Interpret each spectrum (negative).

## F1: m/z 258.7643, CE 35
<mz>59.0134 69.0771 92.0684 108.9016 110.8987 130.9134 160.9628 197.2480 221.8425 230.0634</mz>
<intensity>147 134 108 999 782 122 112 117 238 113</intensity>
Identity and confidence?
Likely inorganic or metal-containing ion. RT 213 s.

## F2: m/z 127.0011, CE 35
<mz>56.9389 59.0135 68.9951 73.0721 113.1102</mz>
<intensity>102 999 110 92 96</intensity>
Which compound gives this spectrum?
Best ion formula, uncertain: C3H2F3O2-. This scan alone may not settle the call. Some main peaks are unassigned, so the spectrum may be mixed. RT 213 s.

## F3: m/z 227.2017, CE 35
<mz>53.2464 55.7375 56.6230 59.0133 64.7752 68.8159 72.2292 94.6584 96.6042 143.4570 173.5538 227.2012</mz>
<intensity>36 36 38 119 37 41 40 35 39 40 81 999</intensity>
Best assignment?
The ion is C14H27O2-. This scan alone may not settle the call. RT 215 s.

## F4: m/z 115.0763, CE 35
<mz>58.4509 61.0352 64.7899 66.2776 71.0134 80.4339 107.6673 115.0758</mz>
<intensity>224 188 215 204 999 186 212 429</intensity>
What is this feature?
Best ion formula, uncertain: C6H11O2-. This scan alone may not settle the call. The spectrum may be mixed. RT 215 s.

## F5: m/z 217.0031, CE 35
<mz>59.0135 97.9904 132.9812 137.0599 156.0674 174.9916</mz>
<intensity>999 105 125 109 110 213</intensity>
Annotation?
Neutral losses: C2H2O to 174.9916. Formula candidates: C4H11O6P2- (36% of fragment height). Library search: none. RT 216 s.

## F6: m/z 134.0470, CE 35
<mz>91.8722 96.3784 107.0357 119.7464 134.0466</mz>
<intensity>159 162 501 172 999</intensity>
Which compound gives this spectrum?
The ion is C5H4N5-. This scan alone may not settle the call. RT 217 s.
Annotated peaks: 107.0357: C4H3N4-; 134.0466: precursor

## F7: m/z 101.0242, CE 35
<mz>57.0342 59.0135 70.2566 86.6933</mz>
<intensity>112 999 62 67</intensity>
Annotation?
The ion is C4H5O3-. The spectrum may be mixed. RT 218 s.
Annotated peaks: 57.0342: C3H5O-; 59.0135: C2H3O2-

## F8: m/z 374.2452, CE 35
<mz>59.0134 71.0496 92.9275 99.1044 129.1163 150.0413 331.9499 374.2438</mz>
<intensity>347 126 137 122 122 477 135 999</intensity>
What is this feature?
Best ion formula, uncertain: C21H32N3O3-. This ion alone may not settle the call. RT 219 s.

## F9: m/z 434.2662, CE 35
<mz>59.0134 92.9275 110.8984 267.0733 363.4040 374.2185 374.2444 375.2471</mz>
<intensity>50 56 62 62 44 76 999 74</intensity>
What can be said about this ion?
Neutral losses: C2H4O2 to 374.2444. Formula candidates: C23H36N3O5- (33% of fragment height). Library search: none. RT 219 s.

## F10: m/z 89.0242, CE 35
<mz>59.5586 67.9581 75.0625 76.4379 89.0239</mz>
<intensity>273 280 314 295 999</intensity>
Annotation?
Best ion formula, uncertain: C3H5O3-. May be an in-source fragment. Some main peaks are unassigned, so the spectrum may be mixed. RT 219 s.

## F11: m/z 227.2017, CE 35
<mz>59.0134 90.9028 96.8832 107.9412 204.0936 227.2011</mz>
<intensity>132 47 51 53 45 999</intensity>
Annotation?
Ion C14H27O2-, likely [M-H]- of C14H28O2; structure open. RT 220 s.

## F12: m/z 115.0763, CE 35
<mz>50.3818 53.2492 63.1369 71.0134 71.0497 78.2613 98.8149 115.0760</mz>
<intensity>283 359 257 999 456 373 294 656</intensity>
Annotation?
Best ion formula, uncertain: C6H11O2-. RT 220 s.

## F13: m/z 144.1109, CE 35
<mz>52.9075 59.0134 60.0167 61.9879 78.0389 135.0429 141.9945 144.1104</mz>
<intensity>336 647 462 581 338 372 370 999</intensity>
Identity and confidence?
The ion is C8H15O2-. The selected precursor is its M+1 isotope peak. RT 221 s.

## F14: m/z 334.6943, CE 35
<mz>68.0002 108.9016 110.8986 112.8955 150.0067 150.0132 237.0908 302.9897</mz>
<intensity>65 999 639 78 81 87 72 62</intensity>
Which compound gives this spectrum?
Likely inorganic or metal-containing ion. RT 221 s.

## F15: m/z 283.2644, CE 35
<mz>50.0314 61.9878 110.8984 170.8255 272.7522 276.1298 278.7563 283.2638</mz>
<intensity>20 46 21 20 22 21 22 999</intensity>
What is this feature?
Best ion formula, uncertain: C18H35O2-. RT 222 s.

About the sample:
Organism: Vibrio cholerae
Instrument: Thermo Fusion Orbitrap
Material: bacterial cells
Strain: N16961 background
Method: hilic neg
Sample: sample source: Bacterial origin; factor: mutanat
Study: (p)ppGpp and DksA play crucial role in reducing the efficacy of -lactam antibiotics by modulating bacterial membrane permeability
